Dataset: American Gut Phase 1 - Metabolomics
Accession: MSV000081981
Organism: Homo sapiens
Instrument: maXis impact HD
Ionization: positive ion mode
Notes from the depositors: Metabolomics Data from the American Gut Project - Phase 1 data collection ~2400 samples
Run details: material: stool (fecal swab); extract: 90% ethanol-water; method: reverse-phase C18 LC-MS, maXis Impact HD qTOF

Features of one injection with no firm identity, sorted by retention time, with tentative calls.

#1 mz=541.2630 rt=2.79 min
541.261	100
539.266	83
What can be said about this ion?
Ion formula probably C22H46KO12+. This ion alone may not settle the call.

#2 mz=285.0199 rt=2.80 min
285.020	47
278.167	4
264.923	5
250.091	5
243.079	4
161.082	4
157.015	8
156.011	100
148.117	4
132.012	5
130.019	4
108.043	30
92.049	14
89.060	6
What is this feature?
[M+H]+ of C10H9ClN4O2S, probably Sulfachloropyridazine, Nc1ccc(S(=O)(=O)Nc2ccc(Cl)nn2)cc1. (p = 0.86).
Peak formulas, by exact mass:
  285.020: precursor
  161.082: C8H9N4+
  156.011: C6H6NO2S+
  108.043: C6H6NO+
  92.049: C6H6N+
Ranked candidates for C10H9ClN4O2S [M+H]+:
  Sulfachloropyridazine, Nc1ccc(S(=O)(=O)Nc2ccc(Cl)nn2)cc1: 86%
  Sulfaclozine, Nc1ccc(S(=O)(=O)Nc2cncc(Cl)n2)cc1: 4%
  other: 10%

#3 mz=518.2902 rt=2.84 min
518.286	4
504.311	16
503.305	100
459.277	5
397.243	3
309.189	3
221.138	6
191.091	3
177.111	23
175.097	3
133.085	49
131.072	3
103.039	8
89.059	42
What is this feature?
Low-mass fragments fit 103.039 C4H7O3+, 89.059 C4H9O2+. Often a marker: 89.059 (polyethylene glycol unit); isomers are possible.

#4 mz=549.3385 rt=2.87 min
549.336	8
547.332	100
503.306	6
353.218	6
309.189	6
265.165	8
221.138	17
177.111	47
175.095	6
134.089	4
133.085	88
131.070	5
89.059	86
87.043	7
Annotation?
Low-mass fragments fit 89.059 C4H9O2+, 87.043 C4H7O2+. Often a marker: 89.059 (polyethylene glycol unit); isomers are possible.

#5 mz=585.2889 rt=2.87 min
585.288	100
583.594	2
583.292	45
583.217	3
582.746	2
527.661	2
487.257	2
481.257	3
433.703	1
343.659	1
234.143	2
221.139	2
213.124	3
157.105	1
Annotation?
Ion formula probably C24H50KO13+. This scan alone may not settle the call.

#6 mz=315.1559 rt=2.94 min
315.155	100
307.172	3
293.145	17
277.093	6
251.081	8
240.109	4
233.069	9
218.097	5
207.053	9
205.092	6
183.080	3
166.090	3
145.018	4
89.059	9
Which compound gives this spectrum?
Low-mass fragments fit 89.059 C4H9O2+. Often a marker: 89.059 (polyethylene glycol unit); isomers are possible.

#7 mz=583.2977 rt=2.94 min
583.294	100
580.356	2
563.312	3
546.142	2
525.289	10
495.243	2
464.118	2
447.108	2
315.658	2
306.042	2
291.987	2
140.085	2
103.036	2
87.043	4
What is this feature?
Low-mass fragments fit 87.043 C4H7O2+.

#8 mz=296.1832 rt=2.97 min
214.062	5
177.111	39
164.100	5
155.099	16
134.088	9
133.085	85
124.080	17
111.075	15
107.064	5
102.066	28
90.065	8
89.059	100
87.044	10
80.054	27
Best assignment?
Low-mass fragments fit 89.059 C4H9O2+, 87.044 C4H7O2+. Often a marker: 89.059 (polyethylene glycol unit); isomers are possible.

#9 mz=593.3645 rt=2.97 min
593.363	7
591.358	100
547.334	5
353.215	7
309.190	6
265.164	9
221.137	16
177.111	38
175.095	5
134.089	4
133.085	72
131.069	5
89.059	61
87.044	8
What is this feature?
Low-mass fragments fit 89.059 C4H9O2+, 87.044 C4H7O2+. Often a marker: 89.059 (polyethylene glycol unit); isomers are possible.

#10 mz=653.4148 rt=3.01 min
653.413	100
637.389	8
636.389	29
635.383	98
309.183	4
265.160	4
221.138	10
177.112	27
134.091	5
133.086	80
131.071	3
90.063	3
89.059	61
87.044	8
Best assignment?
Low-mass fragments fit 89.059 C4H9O2+, 87.044 C4H7O2+. Often a marker: 89.059 (polyethylene glycol unit); isomers are possible.

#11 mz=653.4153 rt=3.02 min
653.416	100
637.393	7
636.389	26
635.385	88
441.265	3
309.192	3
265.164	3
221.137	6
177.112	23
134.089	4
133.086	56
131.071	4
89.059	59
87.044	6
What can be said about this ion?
Low-mass fragments fit 89.059 C4H9O2+, 87.044 C4H7O2+. Often a marker: 89.059 (polyethylene glycol unit); isomers are possible.

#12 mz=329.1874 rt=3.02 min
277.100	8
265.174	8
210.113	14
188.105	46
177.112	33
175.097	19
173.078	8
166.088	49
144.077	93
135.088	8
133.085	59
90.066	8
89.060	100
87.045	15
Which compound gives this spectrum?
Low-mass fragments fit 89.060 C4H9O2+. Often a marker: 89.060 (polyethylene glycol unit); isomers are possible.

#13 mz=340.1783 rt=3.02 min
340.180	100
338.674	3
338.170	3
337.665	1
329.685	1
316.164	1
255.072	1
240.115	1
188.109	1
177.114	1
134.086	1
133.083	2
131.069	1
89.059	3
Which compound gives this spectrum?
Low-mass fragments fit 89.059 C4H9O2+. Often a marker: 89.059 (polyethylene glycol unit); isomers are possible.

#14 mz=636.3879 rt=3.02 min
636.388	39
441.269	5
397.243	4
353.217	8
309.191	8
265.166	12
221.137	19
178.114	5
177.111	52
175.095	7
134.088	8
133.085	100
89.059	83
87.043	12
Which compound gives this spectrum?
Low-mass fragments fit 89.059 C4H9O2+, 87.043 C4H7O2+. Often a marker: 89.059 (polyethylene glycol unit); isomers are possible.

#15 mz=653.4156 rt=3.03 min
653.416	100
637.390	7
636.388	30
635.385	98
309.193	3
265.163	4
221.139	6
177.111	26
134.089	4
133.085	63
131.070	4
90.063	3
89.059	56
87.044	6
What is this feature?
Low-mass fragments fit 89.059 C4H9O2+, 87.044 C4H7O2+. Often a marker: 89.059 (polyethylene glycol unit); isomers are possible.

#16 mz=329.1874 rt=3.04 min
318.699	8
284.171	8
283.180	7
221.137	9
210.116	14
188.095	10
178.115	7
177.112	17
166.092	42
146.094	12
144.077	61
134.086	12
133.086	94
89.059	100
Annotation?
Low-mass fragments fit 89.059 C4H9O2+. Often a marker: 89.059 (polyethylene glycol unit); isomers are possible. Formula candidates: C17H30O4P+ (score 0.08, explains 65%).

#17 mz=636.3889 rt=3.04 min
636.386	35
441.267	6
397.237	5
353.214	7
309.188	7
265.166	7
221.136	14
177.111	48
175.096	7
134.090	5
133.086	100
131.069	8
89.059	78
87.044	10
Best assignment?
Low-mass fragments fit 89.059 C4H9O2+, 87.044 C4H7O2+. Often a marker: 89.059 (polyethylene glycol unit); isomers are possible.

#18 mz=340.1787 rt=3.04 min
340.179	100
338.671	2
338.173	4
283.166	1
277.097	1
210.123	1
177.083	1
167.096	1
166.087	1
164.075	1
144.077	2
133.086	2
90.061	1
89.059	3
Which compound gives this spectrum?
Low-mass fragments fit 166.087 C9H12NO2+, 89.059 C4H9O2+. Often a marker: 89.059 (polyethylene glycol unit); isomers are possible.

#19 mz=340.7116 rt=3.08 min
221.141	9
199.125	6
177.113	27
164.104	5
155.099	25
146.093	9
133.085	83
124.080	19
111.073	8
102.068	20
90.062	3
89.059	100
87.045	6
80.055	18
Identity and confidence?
Low-mass fragments fit 89.059 C4H9O2+, 87.045 C4H7O2+. Often a marker: 89.059 (polyethylene glycol unit); isomers are possible.

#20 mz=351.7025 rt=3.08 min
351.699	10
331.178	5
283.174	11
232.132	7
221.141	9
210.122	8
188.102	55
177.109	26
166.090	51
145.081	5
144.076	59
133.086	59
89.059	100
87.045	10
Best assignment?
Low-mass fragments fit 144.076 C5H10N3O2+, 133.086 C6H13O3+, 89.059 C4H9O2+. Often a marker: 133.086 (polyethylene glycol unit), 89.059 (polyethylene glycol unit); isomers are possible.

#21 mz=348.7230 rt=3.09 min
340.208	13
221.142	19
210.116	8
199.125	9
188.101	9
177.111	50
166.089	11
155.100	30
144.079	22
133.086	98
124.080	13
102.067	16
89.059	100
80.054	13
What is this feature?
Low-mass fragments fit 89.059 C4H9O2+. Often a marker: 89.059 (polyethylene glycol unit); isomers are possible.

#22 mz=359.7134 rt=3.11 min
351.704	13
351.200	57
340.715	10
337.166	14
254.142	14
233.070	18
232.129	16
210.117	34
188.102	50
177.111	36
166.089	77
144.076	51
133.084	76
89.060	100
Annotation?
Low-mass fragments fit 144.076 C5H10N3O2+, 89.060 C4H9O2+. Often a marker: 89.060 (polyethylene glycol unit); isomers are possible.

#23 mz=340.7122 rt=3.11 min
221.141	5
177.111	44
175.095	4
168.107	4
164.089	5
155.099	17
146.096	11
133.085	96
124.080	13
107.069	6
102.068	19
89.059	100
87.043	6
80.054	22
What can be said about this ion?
Low-mass fragments fit 107.069 C4H11O3+, 89.059 C4H9O2+, 87.043 C4H7O2+. Often a marker: 89.059 (polyethylene glycol unit); isomers are possible.

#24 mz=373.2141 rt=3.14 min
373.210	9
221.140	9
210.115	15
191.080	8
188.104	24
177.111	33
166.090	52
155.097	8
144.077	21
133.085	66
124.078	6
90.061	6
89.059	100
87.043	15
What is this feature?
Probably not a sample metabolite as such: magnesium adduct ion, MgC11H33N4O8+. (p = 0.58)

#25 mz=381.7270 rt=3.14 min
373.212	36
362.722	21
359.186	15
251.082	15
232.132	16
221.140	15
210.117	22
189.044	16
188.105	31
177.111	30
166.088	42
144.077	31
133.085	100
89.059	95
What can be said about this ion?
Low-mass fragments fit 89.059 C4H9O2+. Often a marker: 89.059 (polyethylene glycol unit); isomers are possible.

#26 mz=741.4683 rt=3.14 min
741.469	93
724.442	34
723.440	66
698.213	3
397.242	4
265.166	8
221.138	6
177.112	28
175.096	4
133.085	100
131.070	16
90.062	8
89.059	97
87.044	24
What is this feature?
Precursor loses NH3 to 724.442. Low-mass fragments fit 131.070 C6H11O3+, 89.059 C4H9O2+, 87.044 C4H7O2+. Often a marker: 89.059 (polyethylene glycol unit); isomers are possible.

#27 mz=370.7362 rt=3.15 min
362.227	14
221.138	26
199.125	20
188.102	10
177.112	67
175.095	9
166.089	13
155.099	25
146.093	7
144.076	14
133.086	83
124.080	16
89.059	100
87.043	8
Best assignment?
Low-mass fragments fit 133.086 C6H13O3+, 89.059 C4H9O2+. Often a marker: 133.086 (polyethylene glycol unit), 89.059 (polyethylene glycol unit); isomers are possible.

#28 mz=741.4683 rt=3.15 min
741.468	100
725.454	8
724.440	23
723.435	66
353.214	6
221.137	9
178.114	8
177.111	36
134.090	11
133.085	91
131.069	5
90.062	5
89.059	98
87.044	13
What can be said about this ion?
Low-mass fragments fit 89.059 C4H9O2+, 87.044 C4H7O2+. Often a marker: 89.059 (polyethylene glycol unit); isomers are possible.

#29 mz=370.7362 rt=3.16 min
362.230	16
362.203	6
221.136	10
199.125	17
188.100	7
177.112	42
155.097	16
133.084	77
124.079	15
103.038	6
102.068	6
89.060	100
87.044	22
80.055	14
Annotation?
Low-mass fragments fit 89.060 C4H9O2+, 87.044 C4H7O2+. Often a marker: 89.060 (polyethylene glycol unit); isomers are possible.
